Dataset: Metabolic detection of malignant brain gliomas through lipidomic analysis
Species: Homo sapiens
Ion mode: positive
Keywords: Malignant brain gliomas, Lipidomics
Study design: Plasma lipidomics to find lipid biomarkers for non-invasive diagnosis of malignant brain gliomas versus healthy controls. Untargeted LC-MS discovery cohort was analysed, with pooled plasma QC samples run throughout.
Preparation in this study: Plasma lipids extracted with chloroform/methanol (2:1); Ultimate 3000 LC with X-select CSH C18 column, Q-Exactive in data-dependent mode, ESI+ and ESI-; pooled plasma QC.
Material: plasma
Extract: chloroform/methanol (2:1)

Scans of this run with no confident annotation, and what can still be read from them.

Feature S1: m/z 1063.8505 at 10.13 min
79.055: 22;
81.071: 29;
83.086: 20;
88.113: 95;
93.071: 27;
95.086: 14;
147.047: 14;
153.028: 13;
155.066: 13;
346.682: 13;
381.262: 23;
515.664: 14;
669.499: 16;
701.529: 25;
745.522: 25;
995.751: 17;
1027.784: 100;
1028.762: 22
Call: By mass alone: 95.086 C7H11+, 93.071 C7H9+, 88.113 C5H14N+, 83.086 C6H11+, 81.071 C6H9+, 79.055 C6H7+.

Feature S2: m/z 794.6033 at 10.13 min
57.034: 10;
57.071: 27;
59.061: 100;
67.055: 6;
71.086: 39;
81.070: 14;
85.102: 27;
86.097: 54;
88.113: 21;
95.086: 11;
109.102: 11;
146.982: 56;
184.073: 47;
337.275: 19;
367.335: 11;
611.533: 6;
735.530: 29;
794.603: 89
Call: By mass alone: 109.102 C8H13+, 95.086 C7H11+, 88.113 C5H14N+, 86.097 C5H12N+, 85.102 C6H13+, 81.070 C6H9+, 71.086 C5H11+, 67.055 C5H7+, 59.061 C2H7N2+, 57.071 C4H9+, 57.034 C3H5O+.

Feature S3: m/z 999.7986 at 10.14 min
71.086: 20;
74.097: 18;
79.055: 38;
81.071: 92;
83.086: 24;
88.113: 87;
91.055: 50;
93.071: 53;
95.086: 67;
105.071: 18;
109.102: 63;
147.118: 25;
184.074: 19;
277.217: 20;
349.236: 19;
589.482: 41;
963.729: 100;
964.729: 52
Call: Tentative composition C63H108NaO7+. This scan alone may not settle the call.
Assigned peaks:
71.086 C5H11+
79.055 C6H7+
81.071 C6H9+
83.086 C6H11+
91.055 C7H7+
93.071 C7H9+
95.086 C7H11+
105.071 C8H9+
109.102 C8H13+
147.118 C11H15+
277.217 C18H29O2+
349.236 C19H34NaO4+

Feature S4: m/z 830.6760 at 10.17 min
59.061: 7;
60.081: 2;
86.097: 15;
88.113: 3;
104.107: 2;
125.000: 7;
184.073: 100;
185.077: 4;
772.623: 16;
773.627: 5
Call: By mass alone: 86.097 C5H12N+, 59.061 C2H7N2+.

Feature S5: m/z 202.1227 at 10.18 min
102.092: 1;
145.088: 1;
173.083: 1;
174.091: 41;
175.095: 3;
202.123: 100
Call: [M+H]+ of C13H15NO; best candidate, uncertain: 6-ethoxy-2,4-dimethylquinoline, CCOc1ccc2nc(C)cc(C)c2c1.
Assigned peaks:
174.091 C11H12NO+ loss of C2H4
202.123 precursor
Possible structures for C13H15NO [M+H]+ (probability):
6-ethoxy-2,4-dimethylquinoline, CCOc1ccc2nc(C)cc(C)c2c1, p=0.66
none of these, p=0.34

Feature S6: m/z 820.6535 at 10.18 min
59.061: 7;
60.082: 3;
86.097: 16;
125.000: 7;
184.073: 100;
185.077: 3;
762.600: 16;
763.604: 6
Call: By mass alone: 86.097 C5H12N+, 59.061 C2H7N2+.

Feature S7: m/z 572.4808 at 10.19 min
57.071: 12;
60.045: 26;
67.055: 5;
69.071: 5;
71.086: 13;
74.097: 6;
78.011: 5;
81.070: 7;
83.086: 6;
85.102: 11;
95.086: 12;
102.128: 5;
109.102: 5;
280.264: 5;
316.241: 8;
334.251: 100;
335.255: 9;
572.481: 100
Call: Tentative formulas, best first: C33H67NO4P+, score 0.18. By mass alone: 102.128 C6H16N+, 95.086 C7H11+, 85.102 C6H13+, 83.086 C6H11+, 81.070 C6H9+, 74.097 C4H12N+, 71.086 C5H11+, 60.045 C2H6NO+, 57.071 C4H9+.

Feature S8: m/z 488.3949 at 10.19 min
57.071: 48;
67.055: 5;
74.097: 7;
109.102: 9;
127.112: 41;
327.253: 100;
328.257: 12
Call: Tentative composition C27H54NO6+.
Assigned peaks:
57.071 C4H9+
67.055 C5H7+
109.102 C8H13+
127.112 C8H15O+
327.253 C19H35O4+ loss of C8H19NO2
